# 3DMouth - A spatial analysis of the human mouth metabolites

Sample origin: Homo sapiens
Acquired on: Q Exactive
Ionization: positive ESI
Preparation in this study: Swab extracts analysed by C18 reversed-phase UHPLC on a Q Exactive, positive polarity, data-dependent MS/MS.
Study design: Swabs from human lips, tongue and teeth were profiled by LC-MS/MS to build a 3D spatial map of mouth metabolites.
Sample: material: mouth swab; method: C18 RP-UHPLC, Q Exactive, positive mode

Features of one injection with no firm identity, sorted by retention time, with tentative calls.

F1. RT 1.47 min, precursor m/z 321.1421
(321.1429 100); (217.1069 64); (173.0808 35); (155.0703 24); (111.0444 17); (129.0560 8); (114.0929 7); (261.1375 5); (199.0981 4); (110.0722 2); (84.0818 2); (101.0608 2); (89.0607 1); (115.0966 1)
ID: Low-mass fragments fit 114.0929 C6H12NO+. Formula candidates: C16H21N2O5+ 0.12.

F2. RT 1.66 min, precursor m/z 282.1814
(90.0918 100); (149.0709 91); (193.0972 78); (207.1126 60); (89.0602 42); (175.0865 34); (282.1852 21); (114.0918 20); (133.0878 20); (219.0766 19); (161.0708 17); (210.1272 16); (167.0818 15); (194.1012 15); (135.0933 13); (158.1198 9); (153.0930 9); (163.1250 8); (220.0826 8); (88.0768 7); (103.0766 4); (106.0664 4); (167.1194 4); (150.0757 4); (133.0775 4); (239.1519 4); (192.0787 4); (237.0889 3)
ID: Formula candidates: C14H24N3O3+ 0.56. The first would be C14H23N3O3 as [M+H]+. If C14H24N3O3+: main product ions: 207.1126 C11H15N2O2+, 193.0972 C10H13N2O2+, 167.1194 C9H15N2O+, 167.0818 C8H11N2O2+, 149.0709 C8H9N2O+, 135.0933 C8H11N2+, 114.0918 C6H12NO+, 106.0664 C7H8N+, 103.0766 C5H11O2+, 90.0918 C4H12NO+, 88.0768 C4H10NO+.

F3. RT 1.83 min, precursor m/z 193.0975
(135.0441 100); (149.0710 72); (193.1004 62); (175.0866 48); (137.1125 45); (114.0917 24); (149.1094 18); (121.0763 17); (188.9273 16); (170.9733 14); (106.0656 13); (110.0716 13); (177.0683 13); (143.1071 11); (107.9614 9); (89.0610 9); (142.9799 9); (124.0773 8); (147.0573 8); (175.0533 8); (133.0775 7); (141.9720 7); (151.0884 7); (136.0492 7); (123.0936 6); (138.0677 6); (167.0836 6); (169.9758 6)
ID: Precursor loses H2O to 175.0866. Formula candidates: C10H13N2O2+ 0.91. The first would be C10H12N2O2 as [M+H]+. If C10H13N2O2+: peaks explained: 175.0866 C10H11N2O+, 149.0710 C8H9N2O+, 135.0441 C8H7O2+, 133.0775 C8H9N2+, 124.0773 C7H10NO+, 121.0763 C7H9N2+, 106.0656 C7H8N+.

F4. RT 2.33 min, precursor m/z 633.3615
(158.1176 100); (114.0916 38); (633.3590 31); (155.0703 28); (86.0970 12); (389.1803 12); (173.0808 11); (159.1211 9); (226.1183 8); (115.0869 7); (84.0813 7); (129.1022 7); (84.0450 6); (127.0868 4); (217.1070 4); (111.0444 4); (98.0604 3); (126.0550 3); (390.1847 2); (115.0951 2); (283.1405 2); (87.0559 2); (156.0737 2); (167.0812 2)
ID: Low-mass fragments fit 115.0869 C5H11N2O+, 86.0970 C5H12N+, 84.0813 C5H10N+, 84.0450 C4H6NO+.

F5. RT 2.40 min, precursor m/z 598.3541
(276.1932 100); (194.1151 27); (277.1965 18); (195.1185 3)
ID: Formula candidates: C29H53NNaO10+ 0.18; C38H48NO5+ 0.16.

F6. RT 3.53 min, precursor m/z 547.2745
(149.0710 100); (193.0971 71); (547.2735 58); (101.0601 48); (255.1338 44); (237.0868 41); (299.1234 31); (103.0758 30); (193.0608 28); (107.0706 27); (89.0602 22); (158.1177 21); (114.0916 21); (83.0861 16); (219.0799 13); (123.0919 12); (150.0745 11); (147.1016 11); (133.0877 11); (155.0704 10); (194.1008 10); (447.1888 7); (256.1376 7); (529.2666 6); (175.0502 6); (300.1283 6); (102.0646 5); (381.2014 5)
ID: Composition C24H44NaO12+; not identified further. Another ion of the same compound would help confirm this.

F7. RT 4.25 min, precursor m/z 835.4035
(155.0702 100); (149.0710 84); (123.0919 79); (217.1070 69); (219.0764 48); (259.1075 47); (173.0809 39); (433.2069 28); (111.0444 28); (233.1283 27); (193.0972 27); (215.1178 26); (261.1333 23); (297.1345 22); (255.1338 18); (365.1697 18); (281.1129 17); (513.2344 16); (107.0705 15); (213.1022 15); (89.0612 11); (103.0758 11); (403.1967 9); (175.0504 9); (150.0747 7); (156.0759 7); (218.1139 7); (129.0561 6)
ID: Low-mass fragments fit 123.0919 C7H11N2+, 107.0705 C4H11O3+, 89.0612 C4H9O2+.

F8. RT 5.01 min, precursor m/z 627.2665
(627.2618 100) <C28H44NaO14+ precursor>; (155.0703 31); (217.1070 14); (173.0808 12); (111.0444 11) <C6H7O2+>; (103.0758 8) <C5H11O2+>; (219.0765 7); (114.0929 6); (89.0603 5) <C4H9O2+>; (149.0710 4); (158.1177 3); (156.0758 3); (83.0497 3) <C5H7O+>; (129.0547 3) <C6H9O3+>; (433.2052 3); (193.0971 3); (208.1049 2); (123.0919 2); (147.1035 2); (261.1372 2); (127.0769 2) <C7H11O2+>; (101.0611 2) <C5H9O2+>; (133.0877 2); (83.0868 2) <C6H11+>; (218.1136 2); (107.0720 1); (199.0998 1); (281.1175 1)
ID: Tentative composition C28H44NaO14+. Another ion of the same compound would help confirm this.

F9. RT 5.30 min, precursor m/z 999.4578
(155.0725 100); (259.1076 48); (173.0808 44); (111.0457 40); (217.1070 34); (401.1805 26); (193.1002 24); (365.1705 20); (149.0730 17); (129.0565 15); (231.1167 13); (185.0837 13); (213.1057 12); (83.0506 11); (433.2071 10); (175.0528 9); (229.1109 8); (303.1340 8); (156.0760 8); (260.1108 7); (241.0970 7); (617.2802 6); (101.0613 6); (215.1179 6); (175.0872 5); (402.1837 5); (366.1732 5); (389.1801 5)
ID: Low-mass fragments fit 101.0613 C5H9O2+, 83.0506 C5H7O+.

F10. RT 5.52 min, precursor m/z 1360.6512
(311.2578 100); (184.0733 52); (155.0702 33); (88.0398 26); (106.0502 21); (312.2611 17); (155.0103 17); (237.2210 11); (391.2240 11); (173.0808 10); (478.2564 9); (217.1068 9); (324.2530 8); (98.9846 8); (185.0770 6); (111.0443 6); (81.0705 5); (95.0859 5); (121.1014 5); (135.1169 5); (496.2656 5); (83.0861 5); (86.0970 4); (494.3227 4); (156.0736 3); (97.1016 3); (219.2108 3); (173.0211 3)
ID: Low-mass fragments fit 106.0502 C3H8NO3+, 88.0398 C3H6NO2+, 81.0705 C6H9+.

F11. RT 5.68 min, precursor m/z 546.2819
(361.2734 100) <C23H37O3+>; (155.0702 44); (91.0547 32) <C7H7+>; (103.0757 31) <C5H11O2+>; (362.2768 31); (119.0857 29) <C9H11+>; (95.0860 28) <C7H11+>; (81.0704 27) <C6H9+>; (93.0703 27) <C7H9+>; (105.0702 23) <C8H9+>; (79.0548 22) <C6H7+>; (133.1012 22) <C10H13+>; (129.0547 22) <C6H9O3+>; (203.1793 21) <C15H23+>; (107.0859 17) <C8H11+>; (173.0807 17); (111.0443 16) <C6H7O2+>; (121.1013 15) <C9H13+>; (131.0856 14) <C10H11+>; (88.0398 13) <C3H6NO2+>; (117.0701 12) <C9H9+>; (217.1067 12) <C10H17O5+>; (147.1184 11) <C11H15+>; (109.1014 11) <C8H13+>; (269.2260 10) <C20H29+>; (149.0708 9); (157.1011 9) <C12H13+>; (145.1011 9) <C11H13+>
ID: Probably LPS 20:4, C26H44NO9P, as [M+H]+.

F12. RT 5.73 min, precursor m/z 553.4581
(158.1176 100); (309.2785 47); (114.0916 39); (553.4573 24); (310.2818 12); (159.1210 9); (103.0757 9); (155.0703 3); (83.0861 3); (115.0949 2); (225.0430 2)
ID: Formula candidates: C32H61N2O5+ 0.31.

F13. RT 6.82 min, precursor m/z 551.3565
(551.3552 100) <C29H52NaO8+ precursor>; (103.0757 30) <C5H11O2+>; (359.0284 11); (89.0602 9); (147.1015 6) <C7H15O3+>; (147.0471 6); (155.0700 5); (95.0164 5); (253.2160 5); (133.0860 5); (184.0733 4); (285.0090 4); (360.0294 4); (367.3210 3); (91.0579 3); (145.0681 3); (361.0268 3); (104.0791 2); (111.0437 2) <C6H7O2+>; (123.0920 2); (177.1121 2); (193.0975 1); (189.0941 1); (191.0738 1); (149.0710 1); (121.0651 1) <C8H9O+>; (87.0454 1) <C4H7O2+>; (447.3557 1)
ID: Ion C29H52NaO8+, likely [M+Na]+ of C29H52O8; structure open.

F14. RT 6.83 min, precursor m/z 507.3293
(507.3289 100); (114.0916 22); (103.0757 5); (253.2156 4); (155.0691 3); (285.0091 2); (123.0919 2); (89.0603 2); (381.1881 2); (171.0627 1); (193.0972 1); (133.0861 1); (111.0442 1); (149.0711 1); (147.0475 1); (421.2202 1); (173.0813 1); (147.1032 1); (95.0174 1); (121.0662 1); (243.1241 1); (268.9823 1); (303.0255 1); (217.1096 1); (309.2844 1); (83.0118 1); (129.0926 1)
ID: Tentative composition C27H48NaO7+.

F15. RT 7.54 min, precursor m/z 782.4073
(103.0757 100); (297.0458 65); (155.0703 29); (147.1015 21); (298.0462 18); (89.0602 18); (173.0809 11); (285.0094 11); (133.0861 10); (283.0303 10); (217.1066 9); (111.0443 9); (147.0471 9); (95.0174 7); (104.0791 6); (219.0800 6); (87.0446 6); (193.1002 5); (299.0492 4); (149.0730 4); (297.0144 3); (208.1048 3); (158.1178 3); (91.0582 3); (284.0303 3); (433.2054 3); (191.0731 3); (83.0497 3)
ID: Low-mass fragments fit 89.0602 C4H9O2+, 87.0446 C4H7O2+. Possible markers: 89.0602 (polyethylene glycol unit).

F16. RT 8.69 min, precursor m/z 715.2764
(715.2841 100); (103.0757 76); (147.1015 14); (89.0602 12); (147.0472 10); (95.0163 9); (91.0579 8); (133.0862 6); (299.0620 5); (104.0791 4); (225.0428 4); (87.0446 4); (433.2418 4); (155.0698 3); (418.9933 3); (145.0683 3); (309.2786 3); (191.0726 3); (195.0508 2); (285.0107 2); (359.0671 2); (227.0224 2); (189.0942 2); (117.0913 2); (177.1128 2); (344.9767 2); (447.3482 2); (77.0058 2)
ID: Low-mass fragments fit 89.0602 C4H9O2+, 87.0446 C4H7O2+. Possible markers: 89.0602 (polyethylene glycol unit).

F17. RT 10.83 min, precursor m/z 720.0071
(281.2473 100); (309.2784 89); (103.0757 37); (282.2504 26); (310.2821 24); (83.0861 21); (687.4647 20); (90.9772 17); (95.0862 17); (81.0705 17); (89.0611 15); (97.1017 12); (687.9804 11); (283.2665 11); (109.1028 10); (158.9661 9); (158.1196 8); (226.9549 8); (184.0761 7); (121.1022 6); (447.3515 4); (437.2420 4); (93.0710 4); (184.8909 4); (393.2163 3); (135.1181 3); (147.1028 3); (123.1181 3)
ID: Precursor loses CH4O to 687.9804. Low-mass fragments fit 121.1022 C9H13+, 109.1028 C8H13+, 97.1017 C7H13+, 95.0862 C7H11+, 89.0611 C4H9O2+, 83.0861 C6H11+, 81.0705 C6H9+.

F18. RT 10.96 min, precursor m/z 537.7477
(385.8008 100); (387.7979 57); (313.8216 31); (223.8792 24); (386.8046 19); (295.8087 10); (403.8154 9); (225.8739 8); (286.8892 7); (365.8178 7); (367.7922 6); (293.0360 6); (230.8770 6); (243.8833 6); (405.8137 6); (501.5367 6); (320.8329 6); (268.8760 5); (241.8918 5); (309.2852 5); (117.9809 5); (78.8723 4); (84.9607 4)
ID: Reads as inorganic or metal-containing ion.
